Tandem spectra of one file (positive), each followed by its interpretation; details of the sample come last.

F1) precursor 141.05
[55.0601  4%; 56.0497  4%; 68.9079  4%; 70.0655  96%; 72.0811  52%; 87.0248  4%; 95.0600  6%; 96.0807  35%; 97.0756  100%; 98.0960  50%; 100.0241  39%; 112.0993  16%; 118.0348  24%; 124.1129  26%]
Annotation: Unassigned. Eluted at 18.3 min.

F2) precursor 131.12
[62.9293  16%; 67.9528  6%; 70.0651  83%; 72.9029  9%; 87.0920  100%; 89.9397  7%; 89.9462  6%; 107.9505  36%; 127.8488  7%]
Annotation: Fragments with one fitting formula: 87.0920 C4H11N2+. Eluted at 18.2 min.

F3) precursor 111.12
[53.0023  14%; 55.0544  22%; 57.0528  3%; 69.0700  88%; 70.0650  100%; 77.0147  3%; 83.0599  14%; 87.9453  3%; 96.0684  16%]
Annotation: Unassigned. Eluted at 18.2 min.

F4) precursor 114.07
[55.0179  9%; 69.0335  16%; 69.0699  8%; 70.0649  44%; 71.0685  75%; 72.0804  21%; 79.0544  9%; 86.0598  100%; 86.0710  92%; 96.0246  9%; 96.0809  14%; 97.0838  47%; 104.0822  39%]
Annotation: Unassigned. Eluted at 18.3 min.

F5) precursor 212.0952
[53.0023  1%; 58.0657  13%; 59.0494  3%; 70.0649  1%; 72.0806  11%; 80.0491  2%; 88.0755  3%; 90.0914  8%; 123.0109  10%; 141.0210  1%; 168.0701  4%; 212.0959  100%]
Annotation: Fragments with one fitting formula: 90.0914 C4H12NO+, 88.0755 C4H10NO+, 80.0491 C5H6N+, 72.0806 C4H10N+, 70.0649 C4H8N+, 59.0494 C3H7O+, 58.0657 C3H8N+. Eluted at 18.3 min.

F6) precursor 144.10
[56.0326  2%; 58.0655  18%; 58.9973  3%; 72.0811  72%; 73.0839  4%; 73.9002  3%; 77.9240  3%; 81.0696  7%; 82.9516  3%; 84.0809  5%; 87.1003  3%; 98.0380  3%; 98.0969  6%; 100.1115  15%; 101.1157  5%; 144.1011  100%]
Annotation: Fragments with one fitting formula: 100.1115 C6H14N+, 81.0696 C6H9+, 72.0811 C4H10N+. Eluted at 18.3 min.

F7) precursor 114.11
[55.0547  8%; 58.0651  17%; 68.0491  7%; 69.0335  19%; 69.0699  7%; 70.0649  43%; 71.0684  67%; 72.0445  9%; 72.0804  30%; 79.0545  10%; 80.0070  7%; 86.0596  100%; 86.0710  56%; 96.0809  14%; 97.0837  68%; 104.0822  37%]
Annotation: No annotation. Eluted at 18.3 min.

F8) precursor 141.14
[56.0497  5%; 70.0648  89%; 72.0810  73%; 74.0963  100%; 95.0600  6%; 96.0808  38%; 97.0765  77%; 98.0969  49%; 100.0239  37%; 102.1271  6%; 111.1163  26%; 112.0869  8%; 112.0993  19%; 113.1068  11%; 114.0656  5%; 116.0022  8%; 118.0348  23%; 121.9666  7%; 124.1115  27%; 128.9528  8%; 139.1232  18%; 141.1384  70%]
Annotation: Fragments with one fitting formula: 139.1232 C8H15N2+, 124.1115 C8H14N+, 113.1068 C6H13N2+, 111.1163 C8H15+, 98.0969 C6H12N+, 97.0765 C5H9N2+, 96.0808 C6H10N+, 74.0963 C4H12N+, 72.0810 C4H10N+, 70.0648 C4H8N+, 56.0497 C3H6N+. Often a marker: 70.0648 (proline immonium); isomers are possible. Eluted at 18.2 min.

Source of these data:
Organism or sample type: Homo sapiens
Instrument: Q Exactive
Sample metadata: clinical group: resistant hypertension patients; extract: chloroform/methanol/water (1:3:1); material: urine; smoking: NonSmoker; method: pHILIC, Q Exactive, positive mode MS/MS
Dataset: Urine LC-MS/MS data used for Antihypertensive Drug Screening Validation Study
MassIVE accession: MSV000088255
